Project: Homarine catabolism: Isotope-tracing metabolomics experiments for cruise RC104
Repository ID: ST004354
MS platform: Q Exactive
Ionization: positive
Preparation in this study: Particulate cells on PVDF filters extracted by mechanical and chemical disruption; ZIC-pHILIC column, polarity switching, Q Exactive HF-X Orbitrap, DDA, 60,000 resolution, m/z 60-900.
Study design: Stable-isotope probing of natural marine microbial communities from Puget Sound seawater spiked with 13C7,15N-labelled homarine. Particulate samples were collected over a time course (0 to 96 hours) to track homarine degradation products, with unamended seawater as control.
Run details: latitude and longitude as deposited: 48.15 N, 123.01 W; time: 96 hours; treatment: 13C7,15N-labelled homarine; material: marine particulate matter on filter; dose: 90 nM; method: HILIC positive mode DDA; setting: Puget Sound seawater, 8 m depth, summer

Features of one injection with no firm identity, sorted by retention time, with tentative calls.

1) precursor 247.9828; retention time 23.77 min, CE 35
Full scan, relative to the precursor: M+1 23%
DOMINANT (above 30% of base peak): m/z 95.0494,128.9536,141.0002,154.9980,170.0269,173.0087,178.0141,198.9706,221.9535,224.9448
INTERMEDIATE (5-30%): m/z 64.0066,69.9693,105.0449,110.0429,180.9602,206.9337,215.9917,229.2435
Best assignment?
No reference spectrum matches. Formula: undetermined. Fragments with one fitting formula: 173.0087 C6H5O6+.

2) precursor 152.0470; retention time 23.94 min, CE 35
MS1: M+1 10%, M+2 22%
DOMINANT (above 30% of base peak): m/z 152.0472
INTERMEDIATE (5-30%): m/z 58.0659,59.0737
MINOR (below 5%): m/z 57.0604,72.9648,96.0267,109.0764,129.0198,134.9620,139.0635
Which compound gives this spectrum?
C6H11KNO+; most likely C6H11NO as [M+K]+. No structure assigned. This ion alone may not settle the call.
Assigned peaks: 152.0472 precursor; 58.0659 C3H8N+ (loss of C3H3KO)

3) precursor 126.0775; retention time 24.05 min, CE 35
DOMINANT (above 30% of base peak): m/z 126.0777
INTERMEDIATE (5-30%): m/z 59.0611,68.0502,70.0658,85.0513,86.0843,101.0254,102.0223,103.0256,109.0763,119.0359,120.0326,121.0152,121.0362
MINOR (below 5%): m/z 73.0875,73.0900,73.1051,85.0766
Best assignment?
Ion formula C4H8N5+; adduct and structure open. This scan alone may not settle the call. The spectrum may be mixed.

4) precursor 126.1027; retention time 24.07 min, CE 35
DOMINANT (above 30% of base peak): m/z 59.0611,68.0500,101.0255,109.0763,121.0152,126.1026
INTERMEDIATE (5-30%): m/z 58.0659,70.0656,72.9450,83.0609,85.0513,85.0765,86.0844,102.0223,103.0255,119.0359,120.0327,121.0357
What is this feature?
Ion formula C6H12N3+; adduct and structure open.

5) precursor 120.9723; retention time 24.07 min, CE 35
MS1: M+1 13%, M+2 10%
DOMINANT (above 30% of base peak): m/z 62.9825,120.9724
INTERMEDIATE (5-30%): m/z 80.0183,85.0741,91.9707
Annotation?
Likely inorganic or metal-containing ion.

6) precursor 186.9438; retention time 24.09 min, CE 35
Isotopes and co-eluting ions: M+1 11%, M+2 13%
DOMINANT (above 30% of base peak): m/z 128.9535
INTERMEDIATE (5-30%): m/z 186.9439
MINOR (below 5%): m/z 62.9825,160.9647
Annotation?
Likely inorganic or metal-containing ion.

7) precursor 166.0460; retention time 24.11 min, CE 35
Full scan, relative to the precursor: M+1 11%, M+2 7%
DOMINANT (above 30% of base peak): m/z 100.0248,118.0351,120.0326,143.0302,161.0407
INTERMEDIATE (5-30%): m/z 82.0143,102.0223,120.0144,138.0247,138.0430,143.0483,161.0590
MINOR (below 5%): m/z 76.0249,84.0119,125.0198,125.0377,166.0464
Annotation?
Likely magnesium adduct ion: MgC5H8N3O2+.

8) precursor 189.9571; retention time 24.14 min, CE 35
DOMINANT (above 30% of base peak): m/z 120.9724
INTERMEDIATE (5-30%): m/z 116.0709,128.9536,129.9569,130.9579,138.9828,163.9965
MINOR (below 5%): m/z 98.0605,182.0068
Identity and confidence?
Likely inorganic or metal-containing ion.
